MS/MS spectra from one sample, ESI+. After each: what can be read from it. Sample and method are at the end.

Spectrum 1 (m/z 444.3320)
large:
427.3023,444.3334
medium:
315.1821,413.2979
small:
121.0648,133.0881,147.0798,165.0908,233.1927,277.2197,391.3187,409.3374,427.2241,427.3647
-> Best ion formula, uncertain: C24H46NO6+. A better scan would help confirm this. tR 73 s.

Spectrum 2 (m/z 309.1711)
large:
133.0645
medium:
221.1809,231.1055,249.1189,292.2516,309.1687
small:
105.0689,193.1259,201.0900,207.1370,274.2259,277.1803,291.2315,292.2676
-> Best ion formula, uncertain: C17H25O5+. A better scan would help confirm this. tR 75 s.

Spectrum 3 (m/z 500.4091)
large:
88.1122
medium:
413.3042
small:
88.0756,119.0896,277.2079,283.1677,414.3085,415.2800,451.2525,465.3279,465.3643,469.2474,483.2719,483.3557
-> By mass alone: 88.1122 C5H14N+, 88.0756 C4H10NO+. Formula candidates: C32H54NO3+, score 0.25. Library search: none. tR 76 s.

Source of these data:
Sample origin: Homo sapiens
Clinical group: Coats disease
Study: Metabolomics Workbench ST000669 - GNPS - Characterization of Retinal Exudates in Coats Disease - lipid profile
